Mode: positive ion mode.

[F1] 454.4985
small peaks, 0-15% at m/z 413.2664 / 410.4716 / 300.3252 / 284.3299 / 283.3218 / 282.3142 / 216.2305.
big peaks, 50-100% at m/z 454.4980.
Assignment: Likely formula C30H64NO ([M]+, ion C30H64NO+). Retention 9.7 min.
Assigned peaks: 216.2305 C13H30NO+; 282.3142 C19H40N+; 284.3299 C19H42N+; 300.3252 C19H42NO+; 410.4716 C28H60N+; 454.4980 C30H64NO+ (precursor)

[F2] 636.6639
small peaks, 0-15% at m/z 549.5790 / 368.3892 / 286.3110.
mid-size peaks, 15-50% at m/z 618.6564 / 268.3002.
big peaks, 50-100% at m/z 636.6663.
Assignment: [M+H]+ of C42H85NO2; a weak lead is N-[(2S,3R)-3-hydroxyoctadecan-2-yl]tetracosanamide, CCCCCCCCCCCCCCCCCCCCCCCC(=O)NC(C)C(O)CCCCCCCCCCCCCCC or something close to it. Retention 9.3 min.
Possible structures for C42H85NO2 [M+H]+ (probability): N-[(2S,3R)-3-hydroxyoctadecan-2-yl]tetracosanamide, CCCCCCCCCCCCCCCCCCCCCCCC(=O)NC(C)C(O)CCCCCCCCCCCCCCC (0.53); N-(1-hydroxyoctadecan-2-yl)tetracosanamide, CCCCCCCCCCCCCCCCCCCCCCCC(=O)NC(CO)CCCCCCCCCCCCCCCC (0.05); something else (0.42)
Assigned peaks: 268.3002 C18H38N+; 286.3110 C18H40NO+; 368.3892 C24H50NO+; 618.6564 C42H84NO+; 636.6663 C42H86NO2+ (precursor)

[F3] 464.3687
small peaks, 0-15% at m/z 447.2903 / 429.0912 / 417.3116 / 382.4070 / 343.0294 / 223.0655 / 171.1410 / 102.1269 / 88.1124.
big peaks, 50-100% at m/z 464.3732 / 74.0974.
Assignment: Fragments with one fitting formula: 102.1269 C6H16N+, 88.1124 C5H14N+, 74.0974 C4H12N+. Retention 9.4 min.

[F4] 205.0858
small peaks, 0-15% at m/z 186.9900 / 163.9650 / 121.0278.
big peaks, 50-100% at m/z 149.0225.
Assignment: [M+H-H2O]+ of C12H14O4; probably Monobutyl phthalate, CCCCOC(=O)c1ccccc1C(=O)O or a near isomer. Likely class: Benzene and substituted derivatives. Retention 9.4 min.
Possible structures for C12H14O4 [M+H-H2O]+ (probability): Monobutyl phthalate, CCCCOC(=O)c1ccccc1C(=O)O (0.39); something else (0.61)
Assigned peaks: 121.0278 C7H5O2+; 149.0225 C8H5O3+

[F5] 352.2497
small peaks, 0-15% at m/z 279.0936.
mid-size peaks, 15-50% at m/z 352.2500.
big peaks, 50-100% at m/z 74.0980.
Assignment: The ion is C20H34NO4+. A better scan would help confirm this. Retention 9.7 min.

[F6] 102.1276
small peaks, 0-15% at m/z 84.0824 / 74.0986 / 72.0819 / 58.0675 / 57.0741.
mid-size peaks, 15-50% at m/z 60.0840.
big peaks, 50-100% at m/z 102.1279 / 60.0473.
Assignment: Ion formula probably C6H16N+. Retention 9.4 min.

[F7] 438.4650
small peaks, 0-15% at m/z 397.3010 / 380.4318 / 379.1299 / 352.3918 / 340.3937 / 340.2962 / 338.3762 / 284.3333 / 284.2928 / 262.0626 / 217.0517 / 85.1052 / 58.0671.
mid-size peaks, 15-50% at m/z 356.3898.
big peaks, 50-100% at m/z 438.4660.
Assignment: Ranked ion formulas (unconfirmed): C29H60NO+ (score 0.68, explains 61%). The first would be C29H59NO as [M+H]+. If C29H60NO+: main product ions: 356.3898 C23H50NO+, 352.3918 C24H50N+, 340.3937 C23H50N+, 338.3762 C23H48N+, 284.2928 C18H38NO+. Retention 9.3 min.

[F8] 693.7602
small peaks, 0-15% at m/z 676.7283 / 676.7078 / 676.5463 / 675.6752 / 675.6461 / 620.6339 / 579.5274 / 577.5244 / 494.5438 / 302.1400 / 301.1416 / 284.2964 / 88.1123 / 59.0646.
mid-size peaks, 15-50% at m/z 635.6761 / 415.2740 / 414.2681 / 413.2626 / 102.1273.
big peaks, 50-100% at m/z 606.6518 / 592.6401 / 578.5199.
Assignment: Reads as inorganic or metal-containing ion. A better scan would help confirm this. Retention 9.7 min.

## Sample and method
Sample origin: Mus musculus
This injection: strain: C57BL/6; time: 24 weeks of age; material: dorsal root ganglia; treatment: high-fat diet plus streptozotocin, diet reversed to control
Data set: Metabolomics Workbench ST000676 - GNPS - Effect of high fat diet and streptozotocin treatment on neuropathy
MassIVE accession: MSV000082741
